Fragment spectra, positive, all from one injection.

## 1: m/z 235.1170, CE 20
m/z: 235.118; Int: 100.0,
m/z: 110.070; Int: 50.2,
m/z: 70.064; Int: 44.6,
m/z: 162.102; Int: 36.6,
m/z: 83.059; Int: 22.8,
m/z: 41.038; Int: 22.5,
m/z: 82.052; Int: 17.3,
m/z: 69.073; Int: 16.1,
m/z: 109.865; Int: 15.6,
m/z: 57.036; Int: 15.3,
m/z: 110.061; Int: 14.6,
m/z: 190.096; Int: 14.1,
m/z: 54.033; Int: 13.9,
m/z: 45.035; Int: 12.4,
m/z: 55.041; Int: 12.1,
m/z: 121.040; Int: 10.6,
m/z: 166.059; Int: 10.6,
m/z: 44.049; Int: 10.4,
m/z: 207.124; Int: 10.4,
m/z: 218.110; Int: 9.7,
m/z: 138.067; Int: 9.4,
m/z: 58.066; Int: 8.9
[M+H]+ of C11H14N4O2; best candidate, uncertain: Cyclo(his-pro), O=C1C(Cc2cnc[nH]2)N=C(O)C2CCCN12. Retention time: 143 s.
Chance of each structure for C11H14N4O2 [M+H]+: Cyclo(his-pro), O=C1C(Cc2cnc[nH]2)N=C(O)C2CCCN12: 0.62; something else: 0.38
Peaks: 235.118: precursor; 190.096: C10H12N3O+ (loss of CH3NO); 166.059: C7H8N3O2+ (loss of C4H7N); 162.102: C9H12N3+ (loss of C2H3NO2); 138.067: C8H10O2+•; 110.070: C5H8N3+; 83.059: C4H7N2+; 70.064: C4H8N+; 58.066: C3H8N+; 54.033: C3H4N+; 44.049: C2H6N+; 41.038: C3H5+

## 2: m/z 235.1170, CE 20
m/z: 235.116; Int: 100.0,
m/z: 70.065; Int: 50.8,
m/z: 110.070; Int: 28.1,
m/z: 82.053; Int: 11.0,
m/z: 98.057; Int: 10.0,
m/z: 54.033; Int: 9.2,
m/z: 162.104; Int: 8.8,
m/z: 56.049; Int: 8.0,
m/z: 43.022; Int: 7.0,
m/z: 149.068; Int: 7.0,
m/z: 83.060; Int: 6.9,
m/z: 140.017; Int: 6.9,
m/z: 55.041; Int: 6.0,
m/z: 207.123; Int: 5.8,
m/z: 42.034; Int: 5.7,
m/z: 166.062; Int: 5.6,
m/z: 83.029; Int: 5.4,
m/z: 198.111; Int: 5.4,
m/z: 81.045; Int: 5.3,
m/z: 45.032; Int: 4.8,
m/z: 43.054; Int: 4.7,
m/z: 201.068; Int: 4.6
[M+H]+ of C11H14N4O2; best candidate, uncertain: Cyclo(his-pro), O=C1C(Cc2cnc[nH]2)N=C(O)C2CCCN12. Class: Carboxylic acids and derivatives. Retention time: 143 s.
Chance of each structure for C11H14N4O2 [M+H]+: Cyclo(his-pro), O=C1C(Cc2cnc[nH]2)N=C(O)C2CCCN12: 0.62; something else: 0.38
Peaks: 235.116: precursor; 207.123: C10H15N4O+ (loss of CO); 110.070: C5H8N3+; 83.060: C4H7N2+; 81.045: C4H5N2+; 70.065: C4H8N+; 56.049: C3H6N+; 54.033: C3H4N+; 45.032: C2H5O+; 43.054: C3H7+; 42.034: C2H4N+

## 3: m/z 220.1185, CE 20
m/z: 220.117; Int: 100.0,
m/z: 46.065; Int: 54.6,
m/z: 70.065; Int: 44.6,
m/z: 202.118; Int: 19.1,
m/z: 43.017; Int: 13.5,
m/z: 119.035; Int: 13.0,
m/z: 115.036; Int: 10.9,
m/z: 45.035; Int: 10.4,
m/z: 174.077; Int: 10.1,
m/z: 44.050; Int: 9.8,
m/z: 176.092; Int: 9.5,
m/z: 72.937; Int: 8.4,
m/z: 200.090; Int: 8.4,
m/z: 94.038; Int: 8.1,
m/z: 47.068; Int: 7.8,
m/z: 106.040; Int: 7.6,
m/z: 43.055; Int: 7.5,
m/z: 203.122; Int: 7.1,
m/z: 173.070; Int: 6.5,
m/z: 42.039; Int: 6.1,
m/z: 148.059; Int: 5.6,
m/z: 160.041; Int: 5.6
Mass differences fit C2H6O to 174.077. Low-mass fragments fit 148.059 C5H10NO4+, 119.035 C5H3N4+, 70.065 C4H8N+, 46.065 C2H8N+, 43.017 C2H3O+. Often a marker: 70.065 (proline immonium); isomers are possible. No confident formula. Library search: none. Retention time: 144 s.

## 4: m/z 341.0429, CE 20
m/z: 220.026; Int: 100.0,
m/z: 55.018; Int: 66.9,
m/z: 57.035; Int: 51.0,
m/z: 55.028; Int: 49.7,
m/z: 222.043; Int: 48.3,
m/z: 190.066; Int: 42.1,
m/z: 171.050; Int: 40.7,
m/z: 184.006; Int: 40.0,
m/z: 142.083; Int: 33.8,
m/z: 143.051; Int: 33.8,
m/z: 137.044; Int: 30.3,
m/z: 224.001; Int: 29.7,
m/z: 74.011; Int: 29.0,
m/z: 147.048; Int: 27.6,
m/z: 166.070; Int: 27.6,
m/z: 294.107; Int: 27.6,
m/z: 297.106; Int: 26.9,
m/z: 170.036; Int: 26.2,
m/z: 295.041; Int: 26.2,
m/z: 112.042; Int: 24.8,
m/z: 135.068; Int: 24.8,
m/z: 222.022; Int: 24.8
Low-mass fragments fit 55.028 C2H3N2+, 55.018 C3H3O+. No confident formula. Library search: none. Retention time: 144 s.

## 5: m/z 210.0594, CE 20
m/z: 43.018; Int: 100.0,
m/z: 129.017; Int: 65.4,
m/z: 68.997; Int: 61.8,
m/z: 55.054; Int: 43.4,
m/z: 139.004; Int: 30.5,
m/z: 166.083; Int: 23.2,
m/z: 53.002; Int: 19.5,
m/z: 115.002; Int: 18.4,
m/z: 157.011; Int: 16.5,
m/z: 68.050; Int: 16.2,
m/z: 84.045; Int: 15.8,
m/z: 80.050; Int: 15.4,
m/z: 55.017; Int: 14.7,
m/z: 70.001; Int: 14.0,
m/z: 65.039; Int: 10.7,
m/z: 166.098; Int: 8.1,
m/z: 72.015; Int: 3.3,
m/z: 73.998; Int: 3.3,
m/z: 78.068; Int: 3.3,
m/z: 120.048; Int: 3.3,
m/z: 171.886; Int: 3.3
[M+NH4]+ of C6H8O7; best candidate, uncertain: Citric acid, O=C(O)CC(O)(CC(=O)O)C(=O)O. Class: Carboxylic acids and derivatives. This scan alone may not settle the call. Retention time: 144 s.
Chance of each structure for C6H8O7 [M+NH4]+: Citric acid, O=C(O)CC(O)(CC(=O)O)C(=O)O: 0.68; 2-(dioxiran-3-ylmethyl)-2-hydroxybutanedioic acid, O=C(O)CC(O)(CC1OO1)C(=O)O: 0.06; 2-[(3R)-3,5,5-trihydroxy-2-oxooxolan-3-yl]acetic acid, O=C(O)CC1(O)CC(O)(O)OC1=O: 0.06; something else: 0.20
Peaks: 129.017: C5H5O4+ (loss of CH7NO3); 115.002: C4H3O4+ (loss of C2H9NO3); 68.997: C3HO2+; 65.039: C5H5+; 55.054: C4H7+; 55.017: C3H3O+; 53.002: C3HO+; 43.018: C2H3O+

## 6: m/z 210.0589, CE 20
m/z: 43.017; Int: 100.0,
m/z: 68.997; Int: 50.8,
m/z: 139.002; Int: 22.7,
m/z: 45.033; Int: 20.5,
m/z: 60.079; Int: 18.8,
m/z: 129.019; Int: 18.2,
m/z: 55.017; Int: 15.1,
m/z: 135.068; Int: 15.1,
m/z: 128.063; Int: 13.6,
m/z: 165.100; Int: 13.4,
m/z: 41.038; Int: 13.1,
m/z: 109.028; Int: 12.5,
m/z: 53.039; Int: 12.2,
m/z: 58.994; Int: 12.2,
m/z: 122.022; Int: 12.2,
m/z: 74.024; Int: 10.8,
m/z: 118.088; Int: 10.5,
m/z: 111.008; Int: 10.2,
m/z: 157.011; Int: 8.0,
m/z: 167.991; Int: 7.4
Best ion formula, uncertain: C6H12NO7+. Retention time: 143 s.
Chance of each structure for C6H8O7 [M+NH4]+: Citric acid, O=C(O)CC(O)(CC(=O)O)C(=O)O: 0.21; something else: 0.79
Peaks: 157.011: C6H5O5+ (loss of 2 H2O + NH3); 111.008: C5H3O3+ (loss of CH9NO4); 68.997: C3HO2+; 55.017: C3H3O+; 53.039: C4H5+; 45.033: C2H5O+; 43.017: C2H3O+; 41.038: C3H5+

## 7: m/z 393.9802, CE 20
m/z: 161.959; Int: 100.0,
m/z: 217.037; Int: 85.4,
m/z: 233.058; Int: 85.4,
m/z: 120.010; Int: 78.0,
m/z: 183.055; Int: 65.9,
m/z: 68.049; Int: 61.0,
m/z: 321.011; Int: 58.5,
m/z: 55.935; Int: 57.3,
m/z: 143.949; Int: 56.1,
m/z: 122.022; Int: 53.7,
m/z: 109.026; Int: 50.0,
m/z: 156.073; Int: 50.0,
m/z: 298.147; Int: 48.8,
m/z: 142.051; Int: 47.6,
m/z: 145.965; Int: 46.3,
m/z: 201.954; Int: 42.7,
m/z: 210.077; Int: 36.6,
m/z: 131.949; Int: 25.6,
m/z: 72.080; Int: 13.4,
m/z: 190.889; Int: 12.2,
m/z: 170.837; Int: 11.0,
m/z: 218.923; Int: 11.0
Low-mass fragments fit 72.080 C4H10N+, 68.049 C4H6N+. No confident formula. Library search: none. Retention time: 143 s.

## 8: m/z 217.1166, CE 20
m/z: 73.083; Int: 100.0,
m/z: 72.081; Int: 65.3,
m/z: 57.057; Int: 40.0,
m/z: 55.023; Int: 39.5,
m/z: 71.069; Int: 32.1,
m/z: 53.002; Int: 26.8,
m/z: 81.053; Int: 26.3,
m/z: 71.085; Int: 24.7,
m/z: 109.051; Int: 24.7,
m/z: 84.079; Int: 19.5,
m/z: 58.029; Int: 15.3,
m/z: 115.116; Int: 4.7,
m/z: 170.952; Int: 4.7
Composition C9H17N2O4+; not identified further. This scan alone may not settle the call. Retention time: 142 s.
Peaks: 109.051: C6H7NO+•; 84.079: C5H10N+; 72.081: C4H10N+; 71.085: C5H11+; 58.029: C2H4NO+; 53.002: C3HO+

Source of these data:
Source: Homo sapiens
Instrument: Bruker TIMS tof MS
Extract: FASP residue (concentrate)
Material: urine
Sample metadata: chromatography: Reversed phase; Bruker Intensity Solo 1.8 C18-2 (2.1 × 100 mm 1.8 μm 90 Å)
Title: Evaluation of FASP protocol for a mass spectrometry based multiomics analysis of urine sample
